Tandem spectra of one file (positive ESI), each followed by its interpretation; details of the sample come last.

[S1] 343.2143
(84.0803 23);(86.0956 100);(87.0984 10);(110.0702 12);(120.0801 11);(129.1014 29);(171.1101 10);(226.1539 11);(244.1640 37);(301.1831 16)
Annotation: By mass alone: 86.0956 C5H12N+, 84.0803 C5H10N+. Retention 121 s.

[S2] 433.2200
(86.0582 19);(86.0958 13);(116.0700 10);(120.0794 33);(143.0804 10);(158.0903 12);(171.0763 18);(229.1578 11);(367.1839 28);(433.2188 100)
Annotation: Best ion formula, uncertain: C20H29N6O5+. A better scan would help confirm this. Retention 96 s.
Annotated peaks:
- 433.2188 precursor
- 229.1578 C16H21O+
- 171.0763 C7H11N2O3+
- 143.0804 C6H11N2O2+
- 116.0700 C5H10NO2+
- 86.0958 C5H12N+
Candidates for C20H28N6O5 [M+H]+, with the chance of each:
- PyroGlu-Phe-Arg, NC(N)=NCCCC(NC(=O)C(Cc1ccccc1)NC(=O)C1CCC(=O)N1)C(=O)O (0.35)
- something else (0.65)

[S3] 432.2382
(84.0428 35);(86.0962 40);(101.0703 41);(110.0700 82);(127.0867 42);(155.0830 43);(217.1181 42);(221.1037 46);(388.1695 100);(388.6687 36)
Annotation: By mass alone: 127.0867 C6H11N2O+, 101.0703 C4H9N2O+, 86.0962 C5H12N+. Retention 130 s.

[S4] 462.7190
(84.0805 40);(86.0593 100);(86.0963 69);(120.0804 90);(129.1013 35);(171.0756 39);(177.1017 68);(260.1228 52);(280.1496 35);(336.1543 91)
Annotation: By mass alone: 86.0963 C5H12N+, 86.0593 C4H8NO+, 84.0805 C5H10N+. Retention 103 s.

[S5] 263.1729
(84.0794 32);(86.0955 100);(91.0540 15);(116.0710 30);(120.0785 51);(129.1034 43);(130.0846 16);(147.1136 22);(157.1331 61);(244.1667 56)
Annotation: By mass alone: 116.0710 C5H10NO2+, 86.0955 C5H12N+, 84.0794 C5H10N+. Retention 99 s.

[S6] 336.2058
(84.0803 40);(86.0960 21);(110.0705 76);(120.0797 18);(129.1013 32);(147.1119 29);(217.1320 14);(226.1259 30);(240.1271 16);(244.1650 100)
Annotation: By mass alone: 86.0960 C5H12N+, 84.0803 C5H10N+. Retention 123 s.

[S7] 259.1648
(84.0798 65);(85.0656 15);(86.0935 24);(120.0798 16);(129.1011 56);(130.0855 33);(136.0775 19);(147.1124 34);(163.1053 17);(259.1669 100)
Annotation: Possibly a dimer of the ion at 130.0855. Ranked ion formulas (unconfirmed): C12H23N2O4+, score 0.88. The first would be C12H22N2O4 as [M+H]+. Assuming C12H23N2O4+: assigned ions: 147.1124 C6H15N2O2+, 130.0855 C6H12NO2+, 85.0656 C5H9O+, 84.0798 C5H10N+. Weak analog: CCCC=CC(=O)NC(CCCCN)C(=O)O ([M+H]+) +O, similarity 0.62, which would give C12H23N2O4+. Retention 102 s.

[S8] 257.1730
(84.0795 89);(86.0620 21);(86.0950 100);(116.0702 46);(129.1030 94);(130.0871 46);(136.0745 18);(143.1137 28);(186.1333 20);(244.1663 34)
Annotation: By mass alone: 86.0950 C5H12N+, 84.0795 C5H10N+. Retention 101 s.

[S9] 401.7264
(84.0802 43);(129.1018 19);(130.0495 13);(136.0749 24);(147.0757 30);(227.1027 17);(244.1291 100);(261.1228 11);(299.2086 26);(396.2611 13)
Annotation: By mass alone: 130.0495 C5H8NO3+, 84.0802 C5H10N+. Retention 126 s.

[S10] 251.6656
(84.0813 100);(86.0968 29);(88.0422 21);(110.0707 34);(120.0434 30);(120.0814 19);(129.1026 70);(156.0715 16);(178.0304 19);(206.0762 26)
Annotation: Not annotated. Retention 97 s.

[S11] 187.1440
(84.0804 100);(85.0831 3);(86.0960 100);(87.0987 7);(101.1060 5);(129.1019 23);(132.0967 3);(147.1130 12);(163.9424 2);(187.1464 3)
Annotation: C9H19N2O2+; most likely C9H18N2O2 as [M+H]+. No structure assigned. Likely class: Carboxylic acids and derivatives. Retention 125 s.
Annotated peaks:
- 147.1130 C6H15N2O2+ loss of C3H4
- 101.1060 C5H13N2+ loss of C4H6O2
- 86.0960 C5H12N+
- 84.0804 C5H10N+

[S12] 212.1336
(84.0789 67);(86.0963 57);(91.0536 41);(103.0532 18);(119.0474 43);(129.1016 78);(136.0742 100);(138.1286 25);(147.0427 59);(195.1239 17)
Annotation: No confident match or formula. Retention 100 s.

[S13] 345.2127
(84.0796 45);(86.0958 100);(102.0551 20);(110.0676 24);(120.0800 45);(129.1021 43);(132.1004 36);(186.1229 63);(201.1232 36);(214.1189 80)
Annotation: Best ion formula, uncertain: C15H29N4O5+. Retention 114 s.
Annotated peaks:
- 201.1232 C9H17N2O3+
- 186.1229 C8H16N3O2+
- 132.1004 C6H14NO2+
- 102.0551 C4H8NO2+
- 86.0958 C5H12N+
- 84.0796 C5H10N+

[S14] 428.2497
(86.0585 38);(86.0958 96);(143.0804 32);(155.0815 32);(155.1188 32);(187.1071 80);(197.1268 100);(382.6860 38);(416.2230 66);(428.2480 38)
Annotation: C19H34N5O6+; most likely C19H33N5O6 as [M+H]+. No structure assigned. A better scan would help confirm this. Retention 123 s.
Annotated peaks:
- 428.2480 precursor
- 197.1268 C10H17N2O2+
- 187.1071 C8H15N2O3+
- 155.0815 C7H11N2O2+
- 143.0804 C6H11N2O2+
- 86.0958 C5H12N+

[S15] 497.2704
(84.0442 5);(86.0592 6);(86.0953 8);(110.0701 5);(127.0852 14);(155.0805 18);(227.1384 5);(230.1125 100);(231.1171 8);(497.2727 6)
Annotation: Tentatively CCC(C)C(NC(=O)C1CCCN1C(=O)CN)C(=O)N1CCCC1C(=O)NC(CC(N)=O)C(=O)O or a related isomer (C22H36N6O7, [M+H]+). Likely class: Polypeptides. Retention 112 s.
Annotated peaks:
- 497.2727 precursor
- 230.1125 C9H16N3O4+
- 227.1384 C11H19N2O3+
- 155.0805 C7H11N2O2+
- 127.0852 C6H11N2O+
- 110.0701 C5H8N3+
- 86.0953 C5H12N+
- 86.0592 C4H8NO+
- 84.0442 C4H6NO+
Candidates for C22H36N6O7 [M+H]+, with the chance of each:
- CCC(C)C(NC(=O)C1CCCN1C(=O)CN)C(=O)N1CCCC1C(=O)NC(CC(N)=O)C(=O)O (0.30)
- CC(C)CC(NC(=O)C1CCCN1C(=O)CN)C(=O)N1CCCC1C(=O)NC(CC(N)=O)C(=O)O (in silico) (0.10)
- something else (0.60)

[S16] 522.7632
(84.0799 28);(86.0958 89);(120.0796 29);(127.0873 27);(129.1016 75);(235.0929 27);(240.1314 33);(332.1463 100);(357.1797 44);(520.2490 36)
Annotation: By mass alone: 127.0873 C6H11N2O+, 86.0958 C5H12N+, 84.0799 C5H10N+. Retention 115 s.

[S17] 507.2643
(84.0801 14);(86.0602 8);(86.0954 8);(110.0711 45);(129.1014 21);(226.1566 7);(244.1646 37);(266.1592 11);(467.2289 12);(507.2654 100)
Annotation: By mass alone: 86.0954 C5H12N+, 86.0602 C4H8NO+, 84.0801 C5H10N+. Retention 120 s.

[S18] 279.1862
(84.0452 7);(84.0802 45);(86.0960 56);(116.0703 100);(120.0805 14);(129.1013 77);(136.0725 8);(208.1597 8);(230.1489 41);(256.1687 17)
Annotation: Best ion formula, uncertain: C19H23N2+. A better scan would help confirm this. Some main peaks are unassigned, so the spectrum may be mixed. Retention 122 s.

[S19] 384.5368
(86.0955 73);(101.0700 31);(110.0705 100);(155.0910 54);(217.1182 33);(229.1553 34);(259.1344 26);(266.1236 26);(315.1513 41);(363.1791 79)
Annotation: By mass alone: 101.0700 C4H9N2O+, 86.0955 C5H12N+. Retention 104 s.

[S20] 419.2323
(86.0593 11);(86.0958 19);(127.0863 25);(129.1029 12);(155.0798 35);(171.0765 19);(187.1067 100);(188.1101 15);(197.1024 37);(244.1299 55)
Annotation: By mass alone: 86.0958 C5H12N+, 86.0593 C4H8NO+. Retention 100 s.

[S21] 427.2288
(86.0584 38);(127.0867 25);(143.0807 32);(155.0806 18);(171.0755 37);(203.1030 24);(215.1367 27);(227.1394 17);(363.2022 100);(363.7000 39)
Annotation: By mass alone: 127.0867 C6H11N2O+. Retention 111 s.

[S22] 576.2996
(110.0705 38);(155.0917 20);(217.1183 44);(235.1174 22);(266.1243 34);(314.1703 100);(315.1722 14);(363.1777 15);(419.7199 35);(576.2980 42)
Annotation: Unassigned. Retention 107 s.

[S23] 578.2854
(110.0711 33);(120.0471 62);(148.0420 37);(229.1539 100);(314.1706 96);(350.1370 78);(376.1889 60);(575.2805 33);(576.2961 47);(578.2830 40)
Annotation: C24H44N5O9S+; most likely C24H43N5O9S as [M+H]+. No structure assigned. Retention 116 s.
Annotated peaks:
- 578.2830 precursor
- 376.1889 C16H30N3O5S+
- 350.1370 C13H24N3O6S+
- 229.1539 C11H21N2O3+
- 148.0420 C5H10NO2S+
- 120.0471 C4H10NOS+
- 110.0711 C5H8N3+
Candidates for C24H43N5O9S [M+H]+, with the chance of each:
- CC(C)CC(NC(=O)C1CCCN1C(=O)C(CCS(C)=O)NC(=O)C(NC(=O)C(N)C(C)O)C(C)O)C(=O)O (in silico) (0.07)
- CCC(C)C(NC(=O)C1CCCN1C(=O)C(CCS(C)=O)NC(=O)C(NC(=O)C(N)C(C)O)C(C)O)C(=O)O (in silico) (0.03)
- something else (0.90)

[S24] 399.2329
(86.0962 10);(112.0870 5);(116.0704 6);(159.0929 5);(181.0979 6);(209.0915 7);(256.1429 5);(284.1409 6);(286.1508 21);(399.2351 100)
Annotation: C17H31N6O5+; most likely C17H30N6O5 as [M+H]+. No structure assigned. Retention 95 s.
Annotated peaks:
- 399.2351 precursor
- 286.1508 C11H20N5O4+
- 256.1429 C15H18N3O+
- 209.0915 C10H13N2O3+
- 116.0704 C5H10NO2+
- 112.0870 C5H10N3+
- 86.0962 C5H12N+

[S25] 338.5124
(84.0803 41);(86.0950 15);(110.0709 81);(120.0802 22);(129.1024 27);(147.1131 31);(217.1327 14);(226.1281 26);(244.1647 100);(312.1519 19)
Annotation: By mass alone: 86.0950 C5H12N+, 84.0803 C5H10N+. Retention 116 s.

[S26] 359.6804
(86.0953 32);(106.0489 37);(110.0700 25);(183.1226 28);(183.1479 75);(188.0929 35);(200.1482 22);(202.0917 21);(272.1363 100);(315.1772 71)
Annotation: By mass alone: 106.0489 C3H8NO3+, 86.0953 C5H12N+. Retention 122 s.

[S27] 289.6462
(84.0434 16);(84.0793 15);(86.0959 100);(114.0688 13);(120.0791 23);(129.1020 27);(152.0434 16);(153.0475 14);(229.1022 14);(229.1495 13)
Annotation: By mass alone: 86.0959 C5H12N+, 84.0793 C5H10N+. Retention 118 s.

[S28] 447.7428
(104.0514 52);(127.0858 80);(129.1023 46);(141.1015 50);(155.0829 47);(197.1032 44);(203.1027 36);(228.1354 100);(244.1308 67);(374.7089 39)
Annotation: Not annotated. Retention 97 s.

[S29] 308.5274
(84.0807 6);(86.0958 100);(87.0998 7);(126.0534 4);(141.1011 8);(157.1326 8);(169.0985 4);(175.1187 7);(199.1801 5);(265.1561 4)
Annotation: By mass alone: 86.0958 C5H12N+, 84.0807 C5H10N+. Retention 103 s.

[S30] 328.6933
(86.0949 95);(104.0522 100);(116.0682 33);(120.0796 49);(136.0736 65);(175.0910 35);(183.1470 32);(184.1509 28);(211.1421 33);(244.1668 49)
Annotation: By mass alone: 86.0949 C5H12N+. Retention 116 s.

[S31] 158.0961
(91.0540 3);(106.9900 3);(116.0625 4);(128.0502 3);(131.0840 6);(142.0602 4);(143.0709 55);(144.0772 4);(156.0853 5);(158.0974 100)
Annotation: Precursor loses HCN to 131.0840. By mass alone: 91.0540 C7H7+. Retention 96 s.

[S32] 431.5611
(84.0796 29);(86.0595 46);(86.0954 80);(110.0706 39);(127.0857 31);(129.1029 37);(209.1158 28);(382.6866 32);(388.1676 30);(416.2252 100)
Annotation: By mass alone: 86.0954 C5H12N+, 86.0595 C4H8NO+, 84.0796 C5H10N+. Retention 124 s.

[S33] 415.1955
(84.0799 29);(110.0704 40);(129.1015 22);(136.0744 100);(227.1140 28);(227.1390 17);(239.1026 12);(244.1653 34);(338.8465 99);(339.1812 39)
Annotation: Best ion formula, uncertain: C21H27N4O5+. A better scan would help confirm this. Retention 120 s.
Annotated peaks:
- 339.1812 C19H23N4O2+ loss of C2H4O3
- 244.1653 C11H22N3O3+
- 239.1026 C11H15N2O4+
- 227.1390 C11H19N2O3+
- 227.1140 C9H15N4O3+
- 136.0744 C8H10NO+
- 110.0704 C5H8N3+
- 84.0799 C5H10N+

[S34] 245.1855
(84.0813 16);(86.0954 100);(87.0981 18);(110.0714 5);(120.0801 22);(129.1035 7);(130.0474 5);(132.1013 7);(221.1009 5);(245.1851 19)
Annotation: [M+H]+ of C12H24N2O3; probably H-Ile-Leu-OH, CCC(C)C(N)C(=O)NC(CC(C)C)C(=O)O or a near isomer. Likely class: Carboxylic acids and derivatives. Retention 108 s.
Annotated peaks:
- 245.1851 precursor
- 132.1013 C6H14NO2+
- 86.0954 C5H12N+
- 84.0813 C5H10N+
Candidates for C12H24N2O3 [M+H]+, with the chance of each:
- Leucylleucine, CC(C)CC(N)C(=O)NC(CC(C)C)C(=O)O (0.30)
- H-Leu-Ile-OH, CCC(C)C(NC(=O)C(N)CC(C)C)C(=O)O (0.08)
- H-Ile-Leu-OH, CCC(C)C(N)C(=O)NC(CC(C)C)C(=O)O (0.06)
- Isoleucylisoleucine, CCC(C)C(N)C(=O)NC(C(=O)O)C(C)CC (0.04)
- something else (0.52)

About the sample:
Source given for the study: Homo sapiens
Mass spectrometer: maXis
Preparation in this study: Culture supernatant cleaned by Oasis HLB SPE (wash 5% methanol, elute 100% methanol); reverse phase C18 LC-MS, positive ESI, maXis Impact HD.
This injection: material: culture supernatant; method: C18 reverse phase, positive ESI, maXis Impact HD; extract: SPE, 100% methanol elution; strain: Klebsiella oxytoca MIT 10-5248; setting: aerobic; medium: reinforced clostridial medium
Dataset: HMP cultures full set
MassIVE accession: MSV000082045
